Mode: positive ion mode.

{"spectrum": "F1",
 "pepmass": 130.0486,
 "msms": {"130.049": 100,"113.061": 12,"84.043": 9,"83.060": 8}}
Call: Tentative composition C5H8NO3+. Observed at 2.0 min.

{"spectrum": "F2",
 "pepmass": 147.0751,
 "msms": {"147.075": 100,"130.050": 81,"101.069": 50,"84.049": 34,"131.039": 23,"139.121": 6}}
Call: Ion C5H11N2O3+, likely [M+H]+ of C5H10N2O3; structure open. Observed at 2.0 min.

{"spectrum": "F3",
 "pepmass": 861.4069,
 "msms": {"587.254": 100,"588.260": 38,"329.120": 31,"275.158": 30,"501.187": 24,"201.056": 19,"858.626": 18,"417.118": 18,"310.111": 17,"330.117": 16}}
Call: Unassigned. Observed at 2.0 min.

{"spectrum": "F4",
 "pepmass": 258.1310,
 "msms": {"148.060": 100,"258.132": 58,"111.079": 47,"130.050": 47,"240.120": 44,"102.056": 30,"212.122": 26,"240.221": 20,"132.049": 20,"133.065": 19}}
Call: Tentative composition C12H20NO5+. Observed at 2.3 min.
Chance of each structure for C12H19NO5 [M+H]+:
- 0.10 2-[[(E)-hept-4-enoyl]amino]pentanedioic acid, CCC=CCCC(=O)NC(CCC(=O)O)C(=O)O
- 0.10 2-[[(E)-hept-2-enoyl]amino]pentanedioic acid, CCCCC=CC(=O)NC(CCC(=O)O)C(=O)O
- 0.09 2-[[(E)-hept-5-enoyl]amino]pentanedioic acid, CC=CCCCC(=O)NC(CCC(=O)O)C(=O)O
- 0.71 not listed
Peaks:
- 258.132: precursor
- 148.060: C5H10NO4+
- 133.065: C9H9O+
- 130.050: C5H8NO3+
- 111.079: C7H11O+
- 102.056: C4H8NO2+

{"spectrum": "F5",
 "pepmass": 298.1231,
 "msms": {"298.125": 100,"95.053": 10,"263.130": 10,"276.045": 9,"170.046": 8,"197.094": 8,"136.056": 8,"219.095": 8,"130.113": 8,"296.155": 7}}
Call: Tentative composition C12H21NNaO6+. This ion alone may not settle the call. Observed at 2.3 min.

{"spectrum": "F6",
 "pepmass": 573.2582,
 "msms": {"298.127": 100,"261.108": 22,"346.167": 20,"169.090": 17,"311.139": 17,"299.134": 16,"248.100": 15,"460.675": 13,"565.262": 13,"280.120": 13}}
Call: Ion C24H42N2NaO12+, likely [2M+Na]+ of C12H21NO6; structure open. This ion alone may not settle the call. Observed at 2.3 min.
Peaks:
- 346.167: C12H28NO10+
- 280.120: C14H18NO5+

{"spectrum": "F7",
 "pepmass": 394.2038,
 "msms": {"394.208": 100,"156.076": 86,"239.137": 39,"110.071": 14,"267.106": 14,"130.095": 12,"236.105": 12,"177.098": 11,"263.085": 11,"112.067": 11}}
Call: Not annotated. Observed at 2.4 min.

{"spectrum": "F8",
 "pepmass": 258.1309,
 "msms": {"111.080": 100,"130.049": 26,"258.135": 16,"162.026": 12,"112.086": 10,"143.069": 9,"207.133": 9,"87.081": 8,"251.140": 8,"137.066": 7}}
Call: Ion C12H20NO5+, likely [M+H]+ of C12H19NO5; structure open. A better scan would help confirm this. Observed at 3.1 min.
Peaks:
- 258.135: precursor
- 143.069: C7H11O3+
- 130.049: C5H8NO3+
- 111.080: C7H11O+
- 87.081: C5H11O+

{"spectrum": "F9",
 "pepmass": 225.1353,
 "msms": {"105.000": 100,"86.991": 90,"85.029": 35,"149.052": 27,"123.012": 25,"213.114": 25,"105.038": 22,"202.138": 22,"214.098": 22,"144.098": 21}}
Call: No annotation. Observed at 3.3 min.

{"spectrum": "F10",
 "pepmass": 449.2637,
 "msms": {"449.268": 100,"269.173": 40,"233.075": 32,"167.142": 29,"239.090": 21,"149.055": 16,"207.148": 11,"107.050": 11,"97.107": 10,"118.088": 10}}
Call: Ranked ion formulas (unconfirmed): C24H37N2O6+ (83% of fragment height). Observed at 3.3 min.

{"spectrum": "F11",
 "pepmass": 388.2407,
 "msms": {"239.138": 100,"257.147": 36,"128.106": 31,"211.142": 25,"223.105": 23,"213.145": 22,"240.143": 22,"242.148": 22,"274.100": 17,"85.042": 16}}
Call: Ion C18H34N3O6+, likely [M+H]+ of C18H33N3O6; structure open. A better scan would help confirm this. Observed at 3.4 min.
Peaks:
- 257.147: C12H21N2O4+
- 242.148: C11H20N3O3+
- 239.138: C12H19N2O3+
- 211.142: C11H19N2O2+
- 128.106: C7H14NO+

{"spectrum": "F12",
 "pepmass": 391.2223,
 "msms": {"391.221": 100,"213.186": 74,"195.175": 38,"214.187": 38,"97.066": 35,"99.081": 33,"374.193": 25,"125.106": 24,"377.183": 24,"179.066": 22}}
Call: Losses from the precursor: NH3 to 374.193. Observed at 3.4 min.

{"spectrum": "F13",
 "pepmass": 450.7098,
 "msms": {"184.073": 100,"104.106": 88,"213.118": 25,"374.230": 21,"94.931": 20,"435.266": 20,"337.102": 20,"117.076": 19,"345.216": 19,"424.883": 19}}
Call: Low-mass fragments fit 104.106 C5H14NO+. Observed at 3.4 min.

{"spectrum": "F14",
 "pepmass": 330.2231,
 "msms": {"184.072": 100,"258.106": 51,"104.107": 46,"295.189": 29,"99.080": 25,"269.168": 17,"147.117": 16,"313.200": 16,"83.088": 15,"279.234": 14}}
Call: Losses from the precursor: H2O + NH3 to 295.189. Low-mass fragments fit 104.107 C5H14NO+. Observed at 3.8 min.

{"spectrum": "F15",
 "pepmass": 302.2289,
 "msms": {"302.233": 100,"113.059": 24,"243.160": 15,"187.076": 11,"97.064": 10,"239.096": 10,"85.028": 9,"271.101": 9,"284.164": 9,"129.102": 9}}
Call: No annotation. Observed at 3.9 min.

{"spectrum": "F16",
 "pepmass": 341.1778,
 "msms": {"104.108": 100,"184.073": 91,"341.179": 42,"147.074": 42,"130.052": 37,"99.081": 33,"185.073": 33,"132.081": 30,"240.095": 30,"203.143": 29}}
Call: Low-mass fragments fit 104.108 C5H14NO+. Observed at 4.0 min.

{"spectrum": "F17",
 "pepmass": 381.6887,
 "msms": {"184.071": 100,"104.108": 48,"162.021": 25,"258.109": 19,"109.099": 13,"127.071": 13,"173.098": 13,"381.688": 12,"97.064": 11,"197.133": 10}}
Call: Low-mass fragments fit 104.108 C5H14NO+. Observed at 4.0 min.

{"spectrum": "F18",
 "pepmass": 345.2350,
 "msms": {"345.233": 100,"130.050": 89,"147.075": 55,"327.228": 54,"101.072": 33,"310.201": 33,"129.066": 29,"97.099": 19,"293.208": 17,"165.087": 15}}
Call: Losses from the precursor: H2O to 327.228, H2O + NH3 to 310.201. Low-mass fragments fit 101.072 C4H9N2O+. Observed at 4.3 min.

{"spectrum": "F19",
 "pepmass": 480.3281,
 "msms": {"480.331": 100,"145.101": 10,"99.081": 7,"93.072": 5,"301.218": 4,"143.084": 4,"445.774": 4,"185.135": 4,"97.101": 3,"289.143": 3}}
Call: Low-mass fragments fit 97.101 C7H13+. Observed at 4.7 min.

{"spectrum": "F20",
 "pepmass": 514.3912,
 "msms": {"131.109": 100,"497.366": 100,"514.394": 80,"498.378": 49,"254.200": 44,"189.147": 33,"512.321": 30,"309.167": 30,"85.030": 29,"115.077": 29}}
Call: Losses from the precursor: NH3 to 497.366. Low-mass fragments fit 131.109 C7H15O2+, 115.077 C6H11O2+. Ranked ion formulas (unconfirmed): C29H56NO4S+ (73% of fragment height). Observed at 5.1 min.

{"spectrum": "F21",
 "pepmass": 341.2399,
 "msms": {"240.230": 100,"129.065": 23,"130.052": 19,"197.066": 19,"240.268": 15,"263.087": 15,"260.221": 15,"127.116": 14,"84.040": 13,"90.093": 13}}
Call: Tentative composition C18H33N2O4+. A better scan would help confirm this. Observed at 5.1 min.
Peaks:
- 260.221: C14H30NO3+ loss of C4H3NO
- 240.230: C15H30NO+
- 129.065: C5H9N2O2+
- 90.093: C4H12NO+

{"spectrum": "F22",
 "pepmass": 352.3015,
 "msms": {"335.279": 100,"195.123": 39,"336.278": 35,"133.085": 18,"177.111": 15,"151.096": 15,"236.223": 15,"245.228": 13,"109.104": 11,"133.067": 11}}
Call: Unknown. Observed at 5.7 min.

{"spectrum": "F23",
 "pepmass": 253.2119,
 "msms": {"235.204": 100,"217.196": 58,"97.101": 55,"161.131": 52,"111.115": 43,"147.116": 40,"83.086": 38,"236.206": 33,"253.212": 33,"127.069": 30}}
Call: Low-mass fragments fit 111.115 C8H15+. Observed at 5.8 min.

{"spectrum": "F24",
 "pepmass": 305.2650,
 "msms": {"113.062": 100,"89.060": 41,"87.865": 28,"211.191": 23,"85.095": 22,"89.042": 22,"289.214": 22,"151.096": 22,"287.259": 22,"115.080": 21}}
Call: Low-mass fragments fit 89.060 C4H9O2+. Observed at 6.0 min.

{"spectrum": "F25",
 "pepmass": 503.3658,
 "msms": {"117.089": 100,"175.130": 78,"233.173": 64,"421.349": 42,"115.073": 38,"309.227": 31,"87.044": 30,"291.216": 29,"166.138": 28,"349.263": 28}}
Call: Low-mass fragments fit 87.044 C4H7O2+. Observed at 6.9 min.

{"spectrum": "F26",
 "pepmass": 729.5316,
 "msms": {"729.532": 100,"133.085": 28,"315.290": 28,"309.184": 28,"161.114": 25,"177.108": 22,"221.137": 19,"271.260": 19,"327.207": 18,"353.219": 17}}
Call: Tentative composition C37H77O13+. This ion alone may not settle the call. Observed at 6.9 min.

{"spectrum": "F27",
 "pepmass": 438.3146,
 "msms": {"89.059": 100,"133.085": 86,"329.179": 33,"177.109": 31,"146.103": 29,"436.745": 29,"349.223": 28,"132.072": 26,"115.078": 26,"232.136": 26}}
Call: Low-mass fragments fit 89.059 C4H9O2+. Observed at 7.2 min.

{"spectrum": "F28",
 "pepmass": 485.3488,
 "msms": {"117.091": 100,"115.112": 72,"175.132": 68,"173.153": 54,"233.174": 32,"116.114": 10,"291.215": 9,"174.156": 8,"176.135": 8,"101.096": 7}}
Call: Tentative composition C23H50NO9+. The selected precursor is its M+1 isotope peak. Observed at 7.9 min.

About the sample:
Species: Homo sapiens
MS platform: maXis
Time: Week 3
Material: skin swab, armpit
Clinical group: healthy
Method: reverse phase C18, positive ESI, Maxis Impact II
Study: Lululemon clothes study
Repository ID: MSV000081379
